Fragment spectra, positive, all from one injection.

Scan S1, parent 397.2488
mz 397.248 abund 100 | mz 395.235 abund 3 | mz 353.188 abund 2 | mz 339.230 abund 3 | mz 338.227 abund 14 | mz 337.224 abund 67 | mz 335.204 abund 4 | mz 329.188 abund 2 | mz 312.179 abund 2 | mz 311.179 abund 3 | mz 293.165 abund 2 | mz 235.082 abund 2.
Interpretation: Best ion formula, uncertain: C22H34N2NaO3+. Another ion of the same compound would help confirm this. Observed at 290 s.
Annotated peaks: 337.224 = C20H30N2NaO+ (C2H4O2 lost); 397.248 = C22H34N2NaO3+ (precursor)

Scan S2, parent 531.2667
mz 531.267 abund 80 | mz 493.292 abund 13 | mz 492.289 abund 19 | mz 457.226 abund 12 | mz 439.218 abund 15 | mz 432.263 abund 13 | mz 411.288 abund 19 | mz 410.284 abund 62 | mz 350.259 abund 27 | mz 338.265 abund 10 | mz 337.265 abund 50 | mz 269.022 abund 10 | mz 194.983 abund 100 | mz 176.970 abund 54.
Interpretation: Tentative formulas, best first: C27H39N4O5S+ 0.10. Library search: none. Observed at 291 s.

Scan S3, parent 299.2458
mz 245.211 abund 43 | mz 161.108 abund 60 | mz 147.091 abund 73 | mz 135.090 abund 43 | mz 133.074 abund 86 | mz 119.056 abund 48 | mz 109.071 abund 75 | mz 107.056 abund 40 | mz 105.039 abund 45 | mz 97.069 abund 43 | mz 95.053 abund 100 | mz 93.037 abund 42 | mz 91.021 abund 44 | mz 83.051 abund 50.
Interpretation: Neutral losses: 3 H2O to 245.211. No confident formula. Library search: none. Observed at 305 s.

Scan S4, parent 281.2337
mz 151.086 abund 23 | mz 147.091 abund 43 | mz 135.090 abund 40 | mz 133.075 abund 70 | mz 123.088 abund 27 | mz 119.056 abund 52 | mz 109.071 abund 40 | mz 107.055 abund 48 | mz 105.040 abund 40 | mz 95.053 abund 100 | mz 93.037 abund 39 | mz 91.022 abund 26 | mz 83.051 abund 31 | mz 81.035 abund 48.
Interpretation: Fragments with one fitting formula: 81.035 C5H5O+. No confident formula. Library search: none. Observed at 308 s.

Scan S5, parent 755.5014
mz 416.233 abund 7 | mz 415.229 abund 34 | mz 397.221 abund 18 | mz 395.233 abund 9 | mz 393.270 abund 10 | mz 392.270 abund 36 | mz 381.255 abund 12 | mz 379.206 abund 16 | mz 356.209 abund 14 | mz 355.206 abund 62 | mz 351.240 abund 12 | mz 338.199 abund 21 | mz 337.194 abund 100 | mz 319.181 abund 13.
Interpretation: Tentative formulas, best first: C45H72O7P+ 0.47. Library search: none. Observed at 313 s.

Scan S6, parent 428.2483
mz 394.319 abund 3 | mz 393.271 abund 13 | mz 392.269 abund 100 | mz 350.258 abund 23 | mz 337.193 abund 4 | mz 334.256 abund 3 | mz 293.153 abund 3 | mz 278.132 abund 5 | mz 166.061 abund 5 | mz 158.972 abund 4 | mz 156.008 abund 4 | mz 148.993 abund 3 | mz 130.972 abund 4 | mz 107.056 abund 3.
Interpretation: Best ion formula, uncertain: C25H35ClN3O+. Observed at 314 s.
Annotated peaks: 278.132 = C16H21ClNO+ (C9H14N2 lost); 350.258 = C23H32N3+ (C2H3ClO lost); 392.269 = C25H34N3O+ (HCl lost)

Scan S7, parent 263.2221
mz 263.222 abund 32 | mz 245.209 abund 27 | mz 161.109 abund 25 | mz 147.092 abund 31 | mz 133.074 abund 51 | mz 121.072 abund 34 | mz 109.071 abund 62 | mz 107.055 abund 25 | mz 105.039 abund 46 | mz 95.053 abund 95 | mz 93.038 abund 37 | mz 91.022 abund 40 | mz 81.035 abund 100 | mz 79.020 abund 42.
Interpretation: Neutral losses: H2O to 245.209. No confident formula. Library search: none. Observed at 316 s.

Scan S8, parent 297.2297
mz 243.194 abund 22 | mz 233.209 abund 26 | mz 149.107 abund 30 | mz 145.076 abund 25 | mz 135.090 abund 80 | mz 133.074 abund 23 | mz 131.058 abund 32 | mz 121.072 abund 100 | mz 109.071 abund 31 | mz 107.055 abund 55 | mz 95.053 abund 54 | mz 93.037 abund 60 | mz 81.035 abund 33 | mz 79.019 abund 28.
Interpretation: Fragments with one fitting formula: 81.035 C5H5O+. No confident formula. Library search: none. Observed at 320 s.

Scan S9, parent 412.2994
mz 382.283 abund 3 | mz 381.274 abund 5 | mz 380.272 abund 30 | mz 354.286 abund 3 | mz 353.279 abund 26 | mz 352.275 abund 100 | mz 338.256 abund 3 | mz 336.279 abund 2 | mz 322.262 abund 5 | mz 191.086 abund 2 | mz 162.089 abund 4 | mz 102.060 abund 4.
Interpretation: Neutral losses: CH4O to 380.272, C2H4O2 to 352.275. No confident formula. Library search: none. Observed at 324 s.

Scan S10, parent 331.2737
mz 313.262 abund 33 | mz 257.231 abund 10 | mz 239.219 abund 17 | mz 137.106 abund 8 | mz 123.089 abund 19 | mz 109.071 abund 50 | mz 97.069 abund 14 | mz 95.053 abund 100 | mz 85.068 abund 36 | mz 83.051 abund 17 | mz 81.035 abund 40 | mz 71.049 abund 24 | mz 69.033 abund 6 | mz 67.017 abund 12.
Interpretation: Neutral losses: H2O to 313.262. Fragments with one fitting formula: 81.035 C5H5O+. No confident formula. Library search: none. Observed at 331 s.

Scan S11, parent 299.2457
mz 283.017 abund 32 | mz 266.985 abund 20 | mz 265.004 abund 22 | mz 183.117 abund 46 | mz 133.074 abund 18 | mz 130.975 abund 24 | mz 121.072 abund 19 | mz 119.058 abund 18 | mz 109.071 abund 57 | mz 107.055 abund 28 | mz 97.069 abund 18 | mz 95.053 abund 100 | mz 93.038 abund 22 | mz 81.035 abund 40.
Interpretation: Fragments with one fitting formula: 81.035 C5H5O+. No confident formula. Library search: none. Observed at 339 s.

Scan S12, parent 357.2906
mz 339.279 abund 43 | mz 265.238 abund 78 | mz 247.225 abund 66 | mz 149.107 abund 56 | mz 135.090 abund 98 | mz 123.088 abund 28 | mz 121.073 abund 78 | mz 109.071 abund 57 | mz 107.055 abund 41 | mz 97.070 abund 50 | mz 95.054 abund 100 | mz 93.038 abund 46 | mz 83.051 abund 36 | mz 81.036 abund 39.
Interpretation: Neutral losses: H2O to 339.279. No confident formula. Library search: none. Observed at 341 s.

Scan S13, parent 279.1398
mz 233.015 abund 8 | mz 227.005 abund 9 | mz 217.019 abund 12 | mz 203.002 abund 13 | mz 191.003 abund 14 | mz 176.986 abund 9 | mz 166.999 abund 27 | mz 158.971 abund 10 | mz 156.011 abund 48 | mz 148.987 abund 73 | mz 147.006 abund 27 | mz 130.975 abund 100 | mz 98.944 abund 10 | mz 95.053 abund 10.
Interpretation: Reads as iron adduct ion (FeC10H27N2O3+). Observed at 342 s.

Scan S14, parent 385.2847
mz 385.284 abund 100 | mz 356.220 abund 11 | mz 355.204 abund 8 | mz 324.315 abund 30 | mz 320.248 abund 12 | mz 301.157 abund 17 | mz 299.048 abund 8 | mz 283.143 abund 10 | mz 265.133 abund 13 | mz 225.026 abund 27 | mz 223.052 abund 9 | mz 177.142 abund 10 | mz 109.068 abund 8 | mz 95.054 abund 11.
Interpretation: No confident formula. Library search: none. Observed at 353 s.

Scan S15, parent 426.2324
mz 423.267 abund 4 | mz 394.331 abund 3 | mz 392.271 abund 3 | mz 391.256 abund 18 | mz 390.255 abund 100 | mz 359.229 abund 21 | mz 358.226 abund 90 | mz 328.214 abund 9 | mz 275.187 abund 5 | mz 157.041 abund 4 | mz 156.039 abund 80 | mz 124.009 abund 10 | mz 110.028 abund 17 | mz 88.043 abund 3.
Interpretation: Best ion formula, uncertain: C25H33ClN3O+. Observed at 363 s.
Annotated peaks: 390.255 = C25H32N3O+ (HCl lost)
Candidates for C25H32ClN3O [M+H]+, with the chance of each: CCC(Cl)CC1CCCCCCc2cc1c(C=C1N=C(c3ccc[nH]3)C=C1OC)[nH]2, p=0.29; CCC(Cl)CC1CCCCCCC2=NC(=Cc3[nH]c(-c4ccc[nH]4)cc3OC)C1=C2, p=0.05; not listed, p=0.66

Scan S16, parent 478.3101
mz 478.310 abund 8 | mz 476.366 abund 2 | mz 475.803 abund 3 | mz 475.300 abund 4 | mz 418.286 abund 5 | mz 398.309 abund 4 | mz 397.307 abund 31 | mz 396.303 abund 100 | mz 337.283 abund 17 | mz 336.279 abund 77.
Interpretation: Tentative formulas, best first: C27H45NO4P+ 0.63. The first would be C27H44NO4P as [M+H]+. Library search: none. Observed at 365 s.

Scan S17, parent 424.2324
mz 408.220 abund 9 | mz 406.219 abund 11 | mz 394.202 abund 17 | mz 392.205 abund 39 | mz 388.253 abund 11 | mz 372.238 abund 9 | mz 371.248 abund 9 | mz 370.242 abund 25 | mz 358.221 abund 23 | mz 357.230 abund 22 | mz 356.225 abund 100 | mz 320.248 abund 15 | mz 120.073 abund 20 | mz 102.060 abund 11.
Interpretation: Neutral losses: H2O to 406.219, CH4O to 392.205, HCl to 388.253. No confident formula. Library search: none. Observed at 369 s.

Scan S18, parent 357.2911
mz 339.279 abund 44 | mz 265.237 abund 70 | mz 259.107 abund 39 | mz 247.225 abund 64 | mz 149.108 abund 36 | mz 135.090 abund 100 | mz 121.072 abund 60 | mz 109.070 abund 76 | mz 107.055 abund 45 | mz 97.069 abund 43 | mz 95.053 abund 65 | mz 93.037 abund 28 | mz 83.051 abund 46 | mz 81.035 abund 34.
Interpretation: Neutral losses: H2O to 339.279. No confident formula. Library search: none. Observed at 371 s.

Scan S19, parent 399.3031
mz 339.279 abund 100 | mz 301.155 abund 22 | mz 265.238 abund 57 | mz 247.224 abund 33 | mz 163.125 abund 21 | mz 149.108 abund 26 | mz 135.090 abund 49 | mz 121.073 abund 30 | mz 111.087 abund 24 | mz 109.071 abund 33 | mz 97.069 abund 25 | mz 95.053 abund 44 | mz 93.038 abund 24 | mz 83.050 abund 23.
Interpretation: Best ion formula, uncertain: C25H39N2O2+. Much of the strong signal is not assigned to this ion. Observed at 371 s.

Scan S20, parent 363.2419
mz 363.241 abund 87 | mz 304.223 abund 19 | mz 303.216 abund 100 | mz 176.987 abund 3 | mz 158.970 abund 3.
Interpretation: Neutral losses: C2H4O2 to 303.216. Tentative formulas, best first: C18H35O7+ 0.09. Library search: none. Observed at 372 s.

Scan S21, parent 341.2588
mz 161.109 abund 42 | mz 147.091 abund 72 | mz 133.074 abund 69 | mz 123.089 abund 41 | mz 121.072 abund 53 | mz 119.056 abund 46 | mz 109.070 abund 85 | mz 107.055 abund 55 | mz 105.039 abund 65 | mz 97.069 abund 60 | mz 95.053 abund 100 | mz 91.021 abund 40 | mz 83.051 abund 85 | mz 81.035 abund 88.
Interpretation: Fragments with one fitting formula: 83.051 C5H7O+. No confident formula. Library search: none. Observed at 373 s.

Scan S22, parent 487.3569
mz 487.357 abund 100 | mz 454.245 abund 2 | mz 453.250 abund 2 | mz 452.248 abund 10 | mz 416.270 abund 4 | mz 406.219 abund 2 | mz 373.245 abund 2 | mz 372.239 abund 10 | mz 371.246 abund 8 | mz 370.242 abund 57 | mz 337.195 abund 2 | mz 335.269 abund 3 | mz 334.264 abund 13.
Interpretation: Tentative formulas, best first: C27H52O5P+ 0.11. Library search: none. Observed at 376 s.

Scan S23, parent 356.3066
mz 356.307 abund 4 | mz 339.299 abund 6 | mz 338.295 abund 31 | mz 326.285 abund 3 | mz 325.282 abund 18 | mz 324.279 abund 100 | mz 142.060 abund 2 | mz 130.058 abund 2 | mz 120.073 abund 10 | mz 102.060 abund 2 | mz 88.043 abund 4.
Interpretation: Neutral losses: H2O to 338.295, CH4O to 324.279. No confident formula. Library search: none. Observed at 384 s.

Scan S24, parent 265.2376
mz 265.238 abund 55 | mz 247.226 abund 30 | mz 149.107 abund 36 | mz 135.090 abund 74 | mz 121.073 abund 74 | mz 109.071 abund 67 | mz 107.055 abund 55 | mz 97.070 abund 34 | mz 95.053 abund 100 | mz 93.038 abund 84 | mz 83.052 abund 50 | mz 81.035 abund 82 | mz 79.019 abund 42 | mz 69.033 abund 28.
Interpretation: Neutral losses: H2O to 247.226. No confident formula. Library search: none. Observed at 400 s.

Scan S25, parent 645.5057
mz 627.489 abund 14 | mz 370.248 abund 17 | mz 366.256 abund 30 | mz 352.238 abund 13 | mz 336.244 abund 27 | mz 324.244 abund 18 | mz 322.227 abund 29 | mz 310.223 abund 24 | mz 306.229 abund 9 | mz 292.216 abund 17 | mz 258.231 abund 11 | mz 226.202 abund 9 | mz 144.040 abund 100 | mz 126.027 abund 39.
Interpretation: Neutral losses: H2O to 627.489. No confident formula. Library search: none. Observed at 415 s.

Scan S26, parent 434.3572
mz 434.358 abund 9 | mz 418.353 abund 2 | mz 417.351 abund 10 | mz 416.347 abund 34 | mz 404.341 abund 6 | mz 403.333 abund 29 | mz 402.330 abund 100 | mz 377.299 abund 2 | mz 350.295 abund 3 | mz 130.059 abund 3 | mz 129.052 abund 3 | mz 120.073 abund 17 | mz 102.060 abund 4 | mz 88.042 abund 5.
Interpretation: Neutral losses: H2O to 416.347, CH4O to 402.330. Tentative formulas, best first: C22H48N3O5+ 0.10. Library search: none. Observed at 422 s.

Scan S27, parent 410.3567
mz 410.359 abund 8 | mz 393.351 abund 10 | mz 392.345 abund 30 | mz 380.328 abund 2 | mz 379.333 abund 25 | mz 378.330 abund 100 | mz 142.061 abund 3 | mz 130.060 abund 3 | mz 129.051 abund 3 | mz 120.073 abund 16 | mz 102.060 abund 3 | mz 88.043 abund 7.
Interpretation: Neutral losses: H2O to 392.345, CH4O to 378.330. No confident formula. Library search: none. Observed at 439 s.

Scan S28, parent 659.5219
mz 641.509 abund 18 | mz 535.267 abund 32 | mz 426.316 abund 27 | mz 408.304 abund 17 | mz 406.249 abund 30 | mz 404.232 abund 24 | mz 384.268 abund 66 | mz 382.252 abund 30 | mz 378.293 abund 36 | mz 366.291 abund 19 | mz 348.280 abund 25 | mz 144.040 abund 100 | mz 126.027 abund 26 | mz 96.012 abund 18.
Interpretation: Neutral losses: H2O to 641.509. No confident formula. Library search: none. Observed at 443 s.

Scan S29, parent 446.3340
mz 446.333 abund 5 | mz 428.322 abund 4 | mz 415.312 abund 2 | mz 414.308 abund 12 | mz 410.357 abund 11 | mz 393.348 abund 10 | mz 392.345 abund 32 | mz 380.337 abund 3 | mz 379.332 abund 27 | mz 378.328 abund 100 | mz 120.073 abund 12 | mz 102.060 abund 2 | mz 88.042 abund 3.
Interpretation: Neutral losses: CH4O to 414.308, HCl to 410.357. No confident formula. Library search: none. Observed at 443 s.

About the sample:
Organism: Cyanobacteria
Instrument: maXis
Method: C18 reversed phase, ESI, maXis Q-TOF
Project: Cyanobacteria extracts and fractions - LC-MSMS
